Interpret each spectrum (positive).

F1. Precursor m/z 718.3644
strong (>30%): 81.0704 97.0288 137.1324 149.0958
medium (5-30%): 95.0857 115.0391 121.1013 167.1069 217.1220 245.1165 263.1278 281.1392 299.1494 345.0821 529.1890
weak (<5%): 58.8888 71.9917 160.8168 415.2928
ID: Formula candidates: C34H56NO15+ 0.75. Top candidate: [M+NH4]+ of C34H52O15. Under C34H56NO15+: peaks explained: 345.0821 C14H17O10+, 299.1494 C15H23O6+, 281.1392 C15H21O5+, 263.1278 C15H19O4+, 245.1165 C15H17O3+, 217.1220 C14H17O2+, 167.1069 C10H15O2+, 149.0958 C10H13O+, 137.1324 C10H17+, 121.1013 C9H13+, 115.0391 C5H7O3+, 97.0288 C5H5O2+, 95.0857 C7H11+, 81.0704 C6H9+. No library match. RT 6.8 min.

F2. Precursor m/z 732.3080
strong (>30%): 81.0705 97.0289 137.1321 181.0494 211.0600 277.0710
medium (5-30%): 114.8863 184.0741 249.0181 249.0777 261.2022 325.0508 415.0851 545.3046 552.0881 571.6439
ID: Formula candidates: C33H50NO17+ 0.67. Top candidate: [M+NH4]+ of C33H46O17. Under C33H50NO17+: peaks explained: 277.0710 C14H13O6+, 211.0600 C10H11O5+, 181.0494 C9H9O4+, 137.1321 C10H17+, 97.0289 C5H5O2+, 81.0705 C6H9+. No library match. RT 6.5 min.

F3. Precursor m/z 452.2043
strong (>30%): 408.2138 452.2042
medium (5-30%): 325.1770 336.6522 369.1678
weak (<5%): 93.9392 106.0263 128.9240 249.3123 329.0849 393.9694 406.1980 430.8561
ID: Ion formula probably C24H31NNaO6+. RT 7.1 min.
Assigned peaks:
  106.0263 C4H5NNaO+
  325.1770 C19H26NaO3+ loss of C5H5NO3
  369.1678 C20H26NaO5+ loss of C4H5NO
  406.1980 C23H29NNaO4+ loss of CH2O2
  408.2138 C23H31NNaO4+ loss of CO2
  452.2042 C24H31NNaO6+ (precursor)

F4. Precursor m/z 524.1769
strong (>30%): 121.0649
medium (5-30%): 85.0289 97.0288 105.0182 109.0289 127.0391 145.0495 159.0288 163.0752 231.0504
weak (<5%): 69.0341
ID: Likely formula C24H26O12 ([M+NH4]+, ion C24H30NO12+). RT 6.4 min.
Assigned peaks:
  85.0289 C4H5O2+
  97.0288 C5H5O2+
  105.0182 C3H5O4+
  109.0289 C6H5O2+
  121.0649 C8H9O+
  127.0391 C6H7O3+
  145.0495 C6H9O4+
  159.0288 C6H7O5+
  163.0752 C10H11O2+
  231.0504 C9H11O7+

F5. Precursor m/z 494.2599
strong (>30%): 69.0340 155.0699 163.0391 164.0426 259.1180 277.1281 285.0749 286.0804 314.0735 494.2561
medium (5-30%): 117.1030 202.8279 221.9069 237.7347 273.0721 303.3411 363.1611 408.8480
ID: Ion formula probably C22H40NO11+. Another ion of the same compound would help confirm this. RT 6.3 min.

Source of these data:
Organism or sample type: Salvia apiana
Instrument: Orbitrap Fusion
This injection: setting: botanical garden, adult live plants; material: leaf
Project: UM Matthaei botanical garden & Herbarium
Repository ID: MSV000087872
